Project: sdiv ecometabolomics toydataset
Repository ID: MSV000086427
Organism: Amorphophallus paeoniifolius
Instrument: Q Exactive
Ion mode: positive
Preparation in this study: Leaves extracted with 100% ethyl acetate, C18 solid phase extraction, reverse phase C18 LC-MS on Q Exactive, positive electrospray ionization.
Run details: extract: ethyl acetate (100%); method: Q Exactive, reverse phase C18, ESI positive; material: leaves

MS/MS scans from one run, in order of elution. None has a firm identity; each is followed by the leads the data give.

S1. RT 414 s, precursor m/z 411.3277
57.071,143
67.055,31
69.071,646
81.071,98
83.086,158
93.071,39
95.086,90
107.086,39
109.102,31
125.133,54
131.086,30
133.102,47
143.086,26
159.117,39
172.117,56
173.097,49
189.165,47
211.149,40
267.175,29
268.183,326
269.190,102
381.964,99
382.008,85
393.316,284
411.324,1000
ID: Neutral losses: H2O to 393.316. Ranked ion formulas (unconfirmed): C28H43O2+ 0.90; C26H44NaO2+ 0.09. If C28H43O2+: main product ions: 393.316 C28H41O+, 269.190 C19H25O+, 267.175 C19H23O+, 211.149 C16H19+, 189.165 C14H21+, 173.097 C12H13O+, 159.117 C12H15+, 143.086 C11H11+, 133.102 C10H13+, 131.086 C10H11+, 125.133 C9H17+, 109.102 C8H13+, 107.086 C8H11+, 95.086 C7H11+, 93.071 C7H9+, 83.086 C6H11+, 81.071 C6H9+, 69.071 C5H9+, 67.055 C5H7+, 57.071 C4H9+.

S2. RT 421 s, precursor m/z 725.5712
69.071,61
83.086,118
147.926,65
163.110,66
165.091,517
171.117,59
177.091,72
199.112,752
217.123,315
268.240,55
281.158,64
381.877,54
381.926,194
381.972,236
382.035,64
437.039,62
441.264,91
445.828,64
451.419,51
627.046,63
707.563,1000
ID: Neutral losses: H2O to 707.563. Fragments with one fitting formula: 83.086 C6H11+, 69.071 C5H9+.

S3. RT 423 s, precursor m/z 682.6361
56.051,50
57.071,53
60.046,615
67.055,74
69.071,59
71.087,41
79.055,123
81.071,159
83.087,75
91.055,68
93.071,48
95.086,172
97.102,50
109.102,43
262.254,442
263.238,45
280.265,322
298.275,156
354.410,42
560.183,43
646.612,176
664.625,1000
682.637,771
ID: C42H84NO5+; most likely C42H83NO5 as [M+H]+. No structure assigned. (p = 0.97).
Annotated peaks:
- 682.637: C42H84NO5+ precursor
- 664.625: C42H82NO4+ loss of H2O
- 646.612: C42H80NO3+ loss of 2 H2O
- 354.410: C24H52N+
- 298.275: C18H36NO2+
- 280.265: C18H34NO+
- 263.238: C18H31O+
- 262.254: C18H32N+
- 109.102: C8H13+
- 97.102: C7H13+
- 95.086: C7H11+
- 93.071: C7H9+
- 91.055: C7H7+
- 83.087: C6H11+
- 81.071: C6H9+
- 79.055: C6H7+
- 71.087: C5H11+
- 69.071: C5H9+
- 67.055: C5H7+
- 60.046: C2H6NO+
- 57.071: C4H9+
- 56.051: C3H6N+

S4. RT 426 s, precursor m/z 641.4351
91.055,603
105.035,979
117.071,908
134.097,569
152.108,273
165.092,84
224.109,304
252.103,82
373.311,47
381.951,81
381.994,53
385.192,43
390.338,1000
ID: Fragments with one fitting formula: 134.097 C9H12N+, 117.071 C9H9+, 91.055 C7H7+.

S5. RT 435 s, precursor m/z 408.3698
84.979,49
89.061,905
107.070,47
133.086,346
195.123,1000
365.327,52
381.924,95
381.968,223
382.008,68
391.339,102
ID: C22H50NO5+; most likely C22H46O5 as [M+NH4]+. No structure assigned. Likely class: Organooxygen compounds. (p = 0.82).
Annotated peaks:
- 195.123: C8H19O5+
- 107.070: C4H11O3+
Chance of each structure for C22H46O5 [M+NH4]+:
- 2-[2-[2-(2-tetradecoxyethoxy)ethoxy]ethoxy]ethanol, CCCCCCCCCCCCCCOCCOCCOCCOCCO (15%)
- CCCCCCCCCCCCC(C)OCCOCCOCCOCCO (in silico) (3%)
- something else (82%)

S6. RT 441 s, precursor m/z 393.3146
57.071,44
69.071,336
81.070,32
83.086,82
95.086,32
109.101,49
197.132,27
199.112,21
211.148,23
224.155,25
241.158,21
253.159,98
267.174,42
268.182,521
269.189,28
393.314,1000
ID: [M+H]+ of C28H40O; best candidate, uncertain: Ergosta-4,6,8(14),22-tetraen-3-one, CC(C)C(C)C=CC(C)C1CCC2=C3C=CC4=CC(=O)CCC4(C)C3CCC21C. (p = 0.68).
Annotated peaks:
- 393.314: C28H41O+ precursor
- 269.189: C19H25O+
- 267.174: C19H23O+
- 253.159: C18H21O+
- 241.158: C17H21O+
- 211.148: C16H19+
- 199.112: C14H15O+
- 197.132: C15H17+
- 109.101: C8H13+
- 95.086: C7H11+
- 83.086: C6H11+
- 81.070: C6H9+
- 69.071: C5H9+
- 57.071: C4H9+
Chance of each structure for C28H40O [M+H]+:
- Ergosta-4,6,8(14),22-tetraen-3-one, CC(C)C(C)C=CC(C)C1CCC2=C3C=CC4=CC(=O)CCC4(C)C3CCC21C (68%)
- something else (32%)

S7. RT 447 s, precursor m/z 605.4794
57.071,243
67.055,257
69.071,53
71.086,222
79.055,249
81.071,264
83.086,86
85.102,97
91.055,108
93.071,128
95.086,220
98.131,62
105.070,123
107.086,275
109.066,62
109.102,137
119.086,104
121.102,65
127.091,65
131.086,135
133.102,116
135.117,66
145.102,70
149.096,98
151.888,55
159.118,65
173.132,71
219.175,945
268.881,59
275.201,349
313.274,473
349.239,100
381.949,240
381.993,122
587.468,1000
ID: Ion formula probably C37H65O6+. (p = 0.78).
Annotated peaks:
- 587.468: C37H63O5+ loss of H2O
- 349.239: C21H33O4+
- 313.274: C19H37O3+
- 275.201: C18H27O2+
- 219.175: C15H23O+
- 173.132: C13H17+
- 159.118: C12H15+
- 149.096: C10H13O+
- 145.102: C11H13+
- 135.117: C10H15+
- 133.102: C10H13+
- 131.086: C10H11+
- 121.102: C9H13+
- 119.086: C9H11+
- 109.102: C8H13+
- 109.066: C7H9O+
- 107.086: C8H11+
- 105.070: C8H9+
- 95.086: C7H11+
- 93.071: C7H9+
- 91.055: C7H7+
- 85.102: C6H13+
- 83.086: C6H11+
- 81.071: C6H9+
- 79.055: C6H7+
- 71.086: C5H11+
- 69.071: C5H9+
- 67.055: C5H7+
- 57.071: C4H9+

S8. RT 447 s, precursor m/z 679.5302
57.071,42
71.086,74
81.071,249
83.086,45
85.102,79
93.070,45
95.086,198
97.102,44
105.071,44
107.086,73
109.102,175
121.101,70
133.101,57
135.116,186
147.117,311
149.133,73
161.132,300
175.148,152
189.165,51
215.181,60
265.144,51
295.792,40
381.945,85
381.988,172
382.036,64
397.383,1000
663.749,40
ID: Fragments with one fitting formula: 95.086 C7H11+, 85.102 C6H13+, 81.071 C6H9+, 71.086 C5H11+. Ranked ion formulas (unconfirmed): C44H71O5+ 0.13.

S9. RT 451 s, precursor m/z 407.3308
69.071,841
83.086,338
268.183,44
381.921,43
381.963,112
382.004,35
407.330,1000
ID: Ion formula probably C29H43O+. This ion alone may not settle the call. (p = 0.72).
Annotated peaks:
- 407.330: C29H43O+ precursor
- 83.086: C6H11+
- 69.071: C5H9+

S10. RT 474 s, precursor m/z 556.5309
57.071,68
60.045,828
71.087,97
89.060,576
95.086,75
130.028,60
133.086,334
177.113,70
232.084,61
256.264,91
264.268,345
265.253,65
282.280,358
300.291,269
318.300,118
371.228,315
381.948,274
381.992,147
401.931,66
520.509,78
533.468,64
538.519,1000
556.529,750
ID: Probably Cer 34:0;O3, C34H69NO4, as [M+H]+. (p = 0.73).
Annotated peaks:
- 556.529: C34H70NO4+ precursor
- 538.519: C34H68NO3+ loss of H2O
- 520.509: C34H66NO2+ loss of 2 H2O
- 318.300: C18H40NO3+
- 300.291: C18H38NO2+
- 282.280: C18H36NO+
- 265.253: C18H33O+
- 264.268: C18H34N+
- 256.264: C16H34NO+
- 95.086: C7H11+
- 71.087: C5H11+
- 60.045: C2H6NO+
- 57.071: C4H9+

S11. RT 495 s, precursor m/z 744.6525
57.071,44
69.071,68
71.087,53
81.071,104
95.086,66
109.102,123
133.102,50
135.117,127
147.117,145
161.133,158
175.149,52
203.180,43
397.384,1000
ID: Ion formula probably C47H86NO5+. (p = 0.57).
Annotated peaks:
- 397.384: C29H49+
- 203.180: C15H23+
- 175.149: C13H19+
- 161.133: C12H17+
- 147.117: C11H15+
- 135.117: C10H15+
- 133.102: C10H13+
- 109.102: C8H13+
- 95.086: C7H11+
- 81.071: C6H9+
- 71.087: C5H11+
- 69.071: C5H9+
- 57.071: C4H9+

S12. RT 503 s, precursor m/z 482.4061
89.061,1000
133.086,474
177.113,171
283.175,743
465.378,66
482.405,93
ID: C25H56NO7+; most likely C25H52O7 as [M+NH4]+. No structure assigned. (p = 0.82).
Annotated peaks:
- 482.405: C25H56NO7+ precursor
- 465.378: C25H53O7+ loss of NH3
- 283.175: C12H27O7+
Chance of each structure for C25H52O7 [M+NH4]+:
- CCCCCCCCCCCCCOCCOCCOCCOCCOCCOCCO (13%)
- CCCCCCCCCCCC(C)OCCOCCOCCOCCOCCOCCO (in silico) (7%)
- something else (80%)
